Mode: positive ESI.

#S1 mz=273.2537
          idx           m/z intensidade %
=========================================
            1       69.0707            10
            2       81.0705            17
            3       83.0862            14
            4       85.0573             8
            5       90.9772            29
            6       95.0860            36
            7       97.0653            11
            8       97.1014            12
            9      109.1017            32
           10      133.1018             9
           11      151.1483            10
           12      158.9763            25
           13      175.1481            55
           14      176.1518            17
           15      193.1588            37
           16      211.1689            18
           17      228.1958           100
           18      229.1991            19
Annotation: Neutral losses: C2H7N to 228.1958. By mass alone: 151.1483 C11H19+, 97.1014 C7H13+, 83.0862 C6H11+. Eluted at 252 s.

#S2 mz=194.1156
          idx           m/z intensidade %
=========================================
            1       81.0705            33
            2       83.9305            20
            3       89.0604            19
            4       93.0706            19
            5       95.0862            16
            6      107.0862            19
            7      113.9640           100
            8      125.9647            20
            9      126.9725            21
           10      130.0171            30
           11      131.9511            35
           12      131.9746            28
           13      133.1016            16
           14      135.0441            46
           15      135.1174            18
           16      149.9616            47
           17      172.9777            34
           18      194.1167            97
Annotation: Likely inorganic or metal-containing ion. This scan alone may not settle the call. (p = 0.78). Eluted at 253 s.

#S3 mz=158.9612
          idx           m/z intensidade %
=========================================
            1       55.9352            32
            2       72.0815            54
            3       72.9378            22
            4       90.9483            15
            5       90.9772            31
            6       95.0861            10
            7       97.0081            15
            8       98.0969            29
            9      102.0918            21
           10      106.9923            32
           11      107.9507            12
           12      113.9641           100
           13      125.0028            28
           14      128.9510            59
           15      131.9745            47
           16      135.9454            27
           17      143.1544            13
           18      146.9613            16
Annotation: Likely inorganic or metal-containing ion. (p = 0.80). Eluted at 253 s.

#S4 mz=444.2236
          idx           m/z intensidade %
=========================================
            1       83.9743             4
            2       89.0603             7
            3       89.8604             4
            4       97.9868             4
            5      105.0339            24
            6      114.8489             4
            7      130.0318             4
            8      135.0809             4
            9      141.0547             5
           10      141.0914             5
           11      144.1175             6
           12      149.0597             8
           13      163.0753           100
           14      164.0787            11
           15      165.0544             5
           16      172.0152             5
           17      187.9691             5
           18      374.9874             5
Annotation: Ion C21H34NO9+, likely [M+NH4]+ of C21H30O9; structure open. (p = 0.76). Eluted at 253 s.
Peak formulas, by exact mass: m/z 165.0544 C9H9O3+; m/z 163.0753 C10H11O2+; m/z 149.0597 C9H9O2+; m/z 141.0914 C8H13O2+; m/z 141.0547 C7H9O3+; m/z 135.0809 C9H11O+; m/z 105.0339 C7H5O+; m/z 89.0603 C4H9O2+

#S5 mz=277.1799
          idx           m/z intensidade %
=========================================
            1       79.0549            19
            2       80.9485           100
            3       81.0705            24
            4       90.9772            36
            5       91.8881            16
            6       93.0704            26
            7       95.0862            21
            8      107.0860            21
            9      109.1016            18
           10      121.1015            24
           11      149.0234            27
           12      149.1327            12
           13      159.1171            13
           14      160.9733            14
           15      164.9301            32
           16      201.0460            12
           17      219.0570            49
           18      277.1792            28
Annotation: Tentative composition C17H25O3+. (p = 0.80). Eluted at 254 s.
Peak formulas, by exact mass: m/z 277.1792 C17H25O3+ (precursor); m/z 159.1171 C12H15+; m/z 149.1327 C11H17+; m/z 149.0234 C8H5O3+; m/z 121.1015 C9H13+; m/z 109.1016 C8H13+; m/z 107.0860 C8H11+; m/z 95.0862 C7H11+; m/z 93.0704 C7H9+; m/z 81.0705 C6H9+; m/z 79.0549 C6H7+

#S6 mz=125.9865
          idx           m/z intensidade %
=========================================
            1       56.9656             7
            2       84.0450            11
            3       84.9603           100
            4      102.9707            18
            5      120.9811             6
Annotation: Probably not a sample metabolite as such: calcium adduct ion, CaC3H4NO2+. (p = 0.65). Eluted at 254 s.

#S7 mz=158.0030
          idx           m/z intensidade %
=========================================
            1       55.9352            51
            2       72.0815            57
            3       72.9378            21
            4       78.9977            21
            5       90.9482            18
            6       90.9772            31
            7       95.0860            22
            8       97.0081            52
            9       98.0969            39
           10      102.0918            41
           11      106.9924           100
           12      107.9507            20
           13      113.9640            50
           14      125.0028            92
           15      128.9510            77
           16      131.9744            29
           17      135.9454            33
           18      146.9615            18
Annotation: Unknown. Eluted at 255 s.

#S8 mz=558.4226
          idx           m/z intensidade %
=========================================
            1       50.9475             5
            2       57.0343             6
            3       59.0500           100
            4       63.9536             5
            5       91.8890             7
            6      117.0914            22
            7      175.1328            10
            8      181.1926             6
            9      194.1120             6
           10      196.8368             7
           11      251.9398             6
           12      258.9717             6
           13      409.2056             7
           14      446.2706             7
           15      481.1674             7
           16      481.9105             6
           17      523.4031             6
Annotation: Likely PPG (9), CC(O)COC(C)COC(C)COC(C)COC(C)COC(C)COC(C)COC(C)COC(C)CO (C27H56O10, [M+NH4]+). This scan alone may not settle the call. (p = 0.78). Eluted at 255 s.
Peak formulas, by exact mass: m/z 175.1328 C9H19O3+; m/z 117.0914 C6H13O2+; m/z 59.0500 C3H7O+; m/z 57.0343 C3H5O+
Candidates for C27H56O10 [M+NH4]+, with the chance of each: PPG (9), CC(O)COC(C)COC(C)COC(C)COC(C)COC(C)COC(C)COC(C)COC(C)CO (0.78); none of these (0.22)

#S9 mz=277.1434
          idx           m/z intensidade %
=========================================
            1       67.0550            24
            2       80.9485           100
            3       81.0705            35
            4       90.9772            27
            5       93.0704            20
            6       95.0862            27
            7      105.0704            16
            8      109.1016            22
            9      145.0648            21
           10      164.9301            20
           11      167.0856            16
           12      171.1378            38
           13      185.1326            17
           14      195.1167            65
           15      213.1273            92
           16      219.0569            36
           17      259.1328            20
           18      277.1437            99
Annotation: Ion C16H21O4+, likely [M+H]+ of C16H20O4; structure open. This scan alone may not settle the call. (p = 0.77). Eluted at 257 s.
Peak formulas, by exact mass: m/z 277.1437 C16H21O4+ (precursor); m/z 259.1328 C16H19O3+ (H2O lost); m/z 213.1273 C15H17O+ (CH2O2 + H2O lost); m/z 195.1167 C15H15+ (CH6O4 lost); m/z 185.1326 C14H17+ (C2H4O4 lost); m/z 167.0856 C13H11+; m/z 145.0648 C10H9O+; m/z 109.1016 C8H13+; m/z 105.0704 C8H9+; m/z 95.0862 C7H11+; m/z 93.0704 C7H9+; m/z 81.0705 C6H9+; m/z 67.0550 C5H7+

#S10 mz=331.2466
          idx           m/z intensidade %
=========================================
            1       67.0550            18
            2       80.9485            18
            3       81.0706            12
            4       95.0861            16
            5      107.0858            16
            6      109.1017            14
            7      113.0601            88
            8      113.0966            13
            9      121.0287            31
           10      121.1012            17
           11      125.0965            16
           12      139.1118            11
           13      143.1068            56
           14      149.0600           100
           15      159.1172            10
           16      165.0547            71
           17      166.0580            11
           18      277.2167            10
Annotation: Neutral losses: 3 H2O to 277.2167. By mass alone: 159.1172 C12H15+, 143.1068 C8H15O2+, 139.1118 C9H15O+, 125.0965 C8H13O+, 121.1012 C9H13+, 113.0966 C7H13O+, 113.0601 C6H9O2+, 109.1017 C8H13+, 107.0858 C8H11+, 95.0861 C7H11+. Eluted at 259 s.

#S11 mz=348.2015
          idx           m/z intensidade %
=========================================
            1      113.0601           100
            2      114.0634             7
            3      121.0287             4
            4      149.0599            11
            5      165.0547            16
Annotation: Likely Tetraethylene glycol dimethacrylate, C=C(C)C(=O)OCCOCCOCCOCCOC(=O)C(=C)C (C16H26O7, [M+NH4]+). (p = 0.76). Eluted at 259 s.
Peak formulas, by exact mass: m/z 165.0547 C9H9O3+; m/z 149.0599 C9H9O2+; m/z 113.0601 C6H9O2+
Candidates for C16H26O7 [M+NH4]+, with the chance of each: Tetraethylene glycol dimethacrylate, C=C(C)C(=O)OCCOCCOCCOCCOC(=O)C(=C)C (0.76); none of these (0.24)

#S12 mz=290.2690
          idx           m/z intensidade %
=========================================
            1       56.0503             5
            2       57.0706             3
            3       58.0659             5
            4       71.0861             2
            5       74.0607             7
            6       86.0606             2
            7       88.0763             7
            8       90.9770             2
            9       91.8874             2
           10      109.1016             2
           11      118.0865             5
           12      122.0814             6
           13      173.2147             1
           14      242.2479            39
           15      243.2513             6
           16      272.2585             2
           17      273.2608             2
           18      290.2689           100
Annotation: Ion C16H36NO3+, likely [M+H]+ of C16H35NO3; structure open. (p = 0.90). Eluted at 259 s.
Peak formulas, by exact mass: m/z 290.2689 C16H36NO3+ (precursor); m/z 272.2585 C16H34NO2+ (H2O lost); m/z 242.2479 C15H32NO+ (CH4O2 lost); m/z 122.0814 C4H12NO3+; m/z 118.0865 C5H12NO2+; m/z 109.1016 C8H13+; m/z 88.0763 C4H10NO+; m/z 86.0606 C4H8NO+; m/z 74.0607 C3H8NO+; m/z 71.0861 C5H11+; m/z 58.0659 C3H8N+; m/z 57.0706 C4H9+; m/z 56.0503 C3H6N+
Candidates for C16H35NO3 [M+H]+, with the chance of each: N,N-bis(2-hydroxyethyl)dodecan-1-amine oxide, CCCCCCCCCCCC[N+]([O-])(CCO)CCO (0.49); none of these (0.51)

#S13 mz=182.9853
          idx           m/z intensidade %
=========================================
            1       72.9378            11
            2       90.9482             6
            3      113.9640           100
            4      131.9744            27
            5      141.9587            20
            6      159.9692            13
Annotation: Likely inorganic or metal-containing ion. (p = 0.80). Eluted at 260 s.

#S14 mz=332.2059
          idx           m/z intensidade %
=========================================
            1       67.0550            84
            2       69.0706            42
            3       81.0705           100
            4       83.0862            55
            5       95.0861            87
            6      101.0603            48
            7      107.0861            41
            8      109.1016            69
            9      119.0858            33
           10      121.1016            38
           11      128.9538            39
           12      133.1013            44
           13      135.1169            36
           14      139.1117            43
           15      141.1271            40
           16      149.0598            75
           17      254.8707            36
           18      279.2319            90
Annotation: By mass alone: 139.1117 C9H15O+, 135.1169 C10H15+, 133.1013 C10H13+, 121.1016 C9H13+, 119.0858 C9H11+, 109.1016 C8H13+, 107.0861 C8H11+, 101.0603 C5H9O2+, 95.0861 C7H11+, 83.0862 C6H11+, 81.0705 C6H9+. Eluted at 260 s.

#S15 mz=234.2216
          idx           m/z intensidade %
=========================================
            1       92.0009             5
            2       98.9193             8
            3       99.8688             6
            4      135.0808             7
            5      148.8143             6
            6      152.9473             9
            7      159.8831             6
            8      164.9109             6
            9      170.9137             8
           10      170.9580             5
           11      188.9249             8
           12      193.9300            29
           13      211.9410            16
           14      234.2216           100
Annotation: Likely inorganic or metal-containing ion. (p = 0.80). Eluted at 261 s.

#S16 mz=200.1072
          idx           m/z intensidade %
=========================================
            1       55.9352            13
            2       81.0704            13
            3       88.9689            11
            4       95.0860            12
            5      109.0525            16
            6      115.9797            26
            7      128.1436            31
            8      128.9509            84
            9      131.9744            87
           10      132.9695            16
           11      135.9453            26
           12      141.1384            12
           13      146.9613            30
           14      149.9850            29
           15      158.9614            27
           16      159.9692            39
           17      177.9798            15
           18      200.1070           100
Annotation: Tentative composition C13H14NO+. This spectrum alone may not be enough to confirm it. Much of the strong signal is not assigned to this ion. Eluted at 261 s.

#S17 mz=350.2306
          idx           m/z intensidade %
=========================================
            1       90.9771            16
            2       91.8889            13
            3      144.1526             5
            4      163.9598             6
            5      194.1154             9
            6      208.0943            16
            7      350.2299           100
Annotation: Tentative composition C18H33NNaO4+. This scan alone may not settle the call. Eluted at 262 s.

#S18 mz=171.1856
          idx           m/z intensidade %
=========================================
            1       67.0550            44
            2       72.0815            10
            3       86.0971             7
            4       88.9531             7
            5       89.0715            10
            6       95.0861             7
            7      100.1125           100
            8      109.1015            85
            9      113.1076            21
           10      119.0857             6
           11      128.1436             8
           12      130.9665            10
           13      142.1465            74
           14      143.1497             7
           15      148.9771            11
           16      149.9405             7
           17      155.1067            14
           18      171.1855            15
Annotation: Ion C10H23N2+, likely [M+H]+ of C10H22N2; structure open. (p = 0.84). Eluted at 264 s.
Peak formulas, by exact mass: m/z 171.1855 C10H23N2+ (precursor); m/z 128.1436 C8H18N+ (C2H5N lost); m/z 113.1076 C6H13N2+ (C4H10 lost); m/z 100.1125 C6H14N+ (C4H9N lost); m/z 86.0971 C5H12N+ (C5H11N lost); m/z 72.0815 C4H10N+ (C6H13N lost); m/z 67.0550 C5H7+

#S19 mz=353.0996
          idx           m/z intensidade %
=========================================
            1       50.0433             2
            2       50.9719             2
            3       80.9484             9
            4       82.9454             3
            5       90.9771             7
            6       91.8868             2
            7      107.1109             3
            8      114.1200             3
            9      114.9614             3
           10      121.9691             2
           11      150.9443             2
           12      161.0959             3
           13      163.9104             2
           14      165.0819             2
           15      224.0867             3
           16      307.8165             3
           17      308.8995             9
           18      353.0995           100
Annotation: Tentative composition C18H18NaO6+. This ion alone may not settle the call. Eluted at 264 s.

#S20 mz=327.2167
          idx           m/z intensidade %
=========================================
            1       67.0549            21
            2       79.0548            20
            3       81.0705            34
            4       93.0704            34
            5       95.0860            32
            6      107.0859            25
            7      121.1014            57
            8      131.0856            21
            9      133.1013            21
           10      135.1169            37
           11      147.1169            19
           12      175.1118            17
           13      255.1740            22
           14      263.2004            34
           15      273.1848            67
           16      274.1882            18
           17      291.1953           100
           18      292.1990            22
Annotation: Ion C18H31O5+, likely [M+H]+ of C18H30O5; structure open. (p = 0.84). Eluted at 264 s.
Peak formulas, by exact mass: m/z 273.1848 C18H25O2+ (3 H2O lost); m/z 263.2004 C17H27O2+ (CH2O2 + H2O lost); m/z 175.1118 C12H15O+; m/z 147.1169 C11H15+; m/z 135.1169 C10H15+; m/z 133.1013 C10H13+; m/z 131.0856 C10H11+; m/z 121.1014 C9H13+; m/z 107.0859 C8H11+; m/z 95.0860 C7H11+; m/z 93.0704 C7H9+; m/z 81.0705 C6H9+; m/z 79.0548 C6H7+; m/z 67.0549 C5H7+

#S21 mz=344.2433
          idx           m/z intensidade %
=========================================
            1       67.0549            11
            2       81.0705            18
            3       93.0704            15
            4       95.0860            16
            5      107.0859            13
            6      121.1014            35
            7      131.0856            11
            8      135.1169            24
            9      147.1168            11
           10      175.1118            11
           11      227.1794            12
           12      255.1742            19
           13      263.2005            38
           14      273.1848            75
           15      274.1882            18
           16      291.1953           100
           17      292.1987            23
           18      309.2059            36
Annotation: Ion C18H34NO5+, likely [M+NH4]+ of C18H30O5; structure open. (p = 0.99). Eluted at 265 s.
Peak formulas, by exact mass: m/z 273.1848 C18H25O2+ (H9NO3 lost); m/z 263.2005 C17H27O2+ (CH7NO3 lost); m/z 255.1742 C18H23O+ (H11NO4 lost); m/z 227.1794 C17H23+; m/z 175.1118 C12H15O+; m/z 147.1168 C11H15+; m/z 135.1169 C10H15+; m/z 131.0856 C10H11+; m/z 121.1014 C9H13+; m/z 107.0859 C8H11+; m/z 95.0860 C7H11+; m/z 93.0704 C7H9+; m/z 81.0705 C6H9+; m/z 67.0549 C5H7+

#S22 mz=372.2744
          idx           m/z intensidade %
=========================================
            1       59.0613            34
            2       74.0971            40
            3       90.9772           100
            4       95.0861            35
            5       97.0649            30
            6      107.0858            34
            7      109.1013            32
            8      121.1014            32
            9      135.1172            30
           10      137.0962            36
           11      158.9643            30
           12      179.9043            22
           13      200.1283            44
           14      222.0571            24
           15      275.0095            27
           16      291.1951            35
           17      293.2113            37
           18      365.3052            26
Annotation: Tentative composition C20H38NO5+. Eluted at 266 s.

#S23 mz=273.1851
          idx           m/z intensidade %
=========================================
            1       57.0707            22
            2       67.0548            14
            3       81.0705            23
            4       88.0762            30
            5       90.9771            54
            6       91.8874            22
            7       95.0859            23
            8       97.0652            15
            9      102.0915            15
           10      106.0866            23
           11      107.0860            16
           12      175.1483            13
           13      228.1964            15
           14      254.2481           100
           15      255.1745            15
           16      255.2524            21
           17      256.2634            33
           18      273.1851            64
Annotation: Tentative composition C18H25O2+. This scan alone may not settle the call. Much of the strong signal is not assigned to this ion. Eluted at 266 s.

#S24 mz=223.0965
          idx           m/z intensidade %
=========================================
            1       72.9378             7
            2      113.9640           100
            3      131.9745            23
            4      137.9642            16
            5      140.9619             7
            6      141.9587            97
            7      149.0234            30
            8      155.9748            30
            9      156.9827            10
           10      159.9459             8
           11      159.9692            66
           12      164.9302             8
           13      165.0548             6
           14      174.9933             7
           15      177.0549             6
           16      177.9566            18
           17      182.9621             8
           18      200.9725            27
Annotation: Likely Diethyl phthalate, CCOC(=O)c1ccccc1C(=O)OCC (C12H14O4, [M+H]+). Much of the strong signal is not assigned to this ion. Eluted at 267 s.

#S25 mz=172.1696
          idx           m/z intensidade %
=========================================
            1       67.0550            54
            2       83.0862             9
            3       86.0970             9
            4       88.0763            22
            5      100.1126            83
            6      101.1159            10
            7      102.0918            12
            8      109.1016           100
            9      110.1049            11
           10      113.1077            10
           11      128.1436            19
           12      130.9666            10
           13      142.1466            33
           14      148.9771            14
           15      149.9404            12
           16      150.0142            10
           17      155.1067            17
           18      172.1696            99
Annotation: Ion C10H22NO+, likely [M+H]+ of C10H21NO; structure open. (p = 0.81). Eluted at 267 s.
Peak formulas, by exact mass: m/z 172.1696 C10H22NO+ (precursor); m/z 128.1436 C8H18N+ (C2H4O lost); m/z 109.1016 C8H13+ (C2H9NO lost); m/z 102.0918 C5H12NO+ (C5H10 lost); m/z 100.1126 C6H14N+ (C4H8O lost); m/z 88.0763 C4H10NO+ (C6H12 lost); m/z 86.0970 C5H12N+ (C5H10O lost); m/z 83.0862 C6H11+ (C4H11NO lost); m/z 67.0550 C5H7+

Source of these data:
Source: Homo sapiens
Instrument: Q Exactive
Study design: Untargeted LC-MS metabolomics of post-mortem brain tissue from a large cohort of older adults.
Run details: material: brain tissue
Study: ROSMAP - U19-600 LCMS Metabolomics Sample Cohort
